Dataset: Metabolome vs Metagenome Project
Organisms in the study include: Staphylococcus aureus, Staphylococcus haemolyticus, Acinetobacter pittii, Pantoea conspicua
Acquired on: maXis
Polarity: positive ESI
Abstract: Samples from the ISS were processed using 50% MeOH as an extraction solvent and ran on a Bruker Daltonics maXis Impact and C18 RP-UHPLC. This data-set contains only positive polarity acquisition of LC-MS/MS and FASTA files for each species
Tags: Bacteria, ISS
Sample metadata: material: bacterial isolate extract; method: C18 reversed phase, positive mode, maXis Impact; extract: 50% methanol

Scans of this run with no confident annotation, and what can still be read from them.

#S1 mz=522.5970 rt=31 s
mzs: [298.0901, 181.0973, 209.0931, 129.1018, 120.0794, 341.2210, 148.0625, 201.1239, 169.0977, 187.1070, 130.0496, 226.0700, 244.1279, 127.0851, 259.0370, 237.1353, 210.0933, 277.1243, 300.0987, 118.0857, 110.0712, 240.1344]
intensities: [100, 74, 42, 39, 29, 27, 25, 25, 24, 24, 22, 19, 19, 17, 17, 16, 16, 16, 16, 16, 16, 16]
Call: Best ion formula, uncertain: C36H76N+. Much of the strong signal is not assigned to this ion.

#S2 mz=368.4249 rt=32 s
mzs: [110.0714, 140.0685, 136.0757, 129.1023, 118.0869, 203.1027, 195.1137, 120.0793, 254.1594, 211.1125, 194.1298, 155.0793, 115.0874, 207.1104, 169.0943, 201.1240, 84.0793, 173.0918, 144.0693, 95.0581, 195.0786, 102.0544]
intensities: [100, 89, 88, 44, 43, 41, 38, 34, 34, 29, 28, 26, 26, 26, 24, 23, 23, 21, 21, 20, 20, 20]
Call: Best ion formula, uncertain: C25H54N+. Much of the strong signal is not assigned to this ion.

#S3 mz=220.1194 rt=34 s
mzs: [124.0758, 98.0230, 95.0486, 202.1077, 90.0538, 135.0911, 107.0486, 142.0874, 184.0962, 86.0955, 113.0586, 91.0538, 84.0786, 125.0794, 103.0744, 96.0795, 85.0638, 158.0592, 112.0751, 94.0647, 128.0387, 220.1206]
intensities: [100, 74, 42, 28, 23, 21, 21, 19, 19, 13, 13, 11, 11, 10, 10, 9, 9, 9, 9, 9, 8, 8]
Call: [M+H]+ of C9H17NO5, probably pantothenic acid, CC(C)(CO)C(O)C(=O)NCCC(=O)O. Class: Organooxygen compounds.
Peak assignments: 202.1077: C9H16NO4+ loss of H2O; 184.0962: C9H14NO3+ loss of 2 H2O; 124.0758: C7H10NO+ loss of C2H8O4; 113.0586: C6H9O2+ loss of C3H9NO3; 112.0751: C6H10NO+ loss of C3H8O4; 107.0486: C7H7O+ loss of C2H11NO4; 103.0744: C5H11O2+ loss of C4H7NO3; 98.0230: C4H4NO2+ loss of C5H14O3; 95.0486: C6H7O+ loss of C3H11NO4; 94.0647: C6H8N+ loss of C3H10O5; 91.0538: C7H7+ loss of C2H11NO5; 86.0955: C5H12N+ loss of C4H6O5; 85.0638: C5H9O+ loss of C4H9NO4
Possible structures for C9H17NO5 [M+H]+ (probability): 0.89 pantothenic acid, CC(C)(CO)C(O)C(=O)NCCC(=O)O; 0.11 not listed
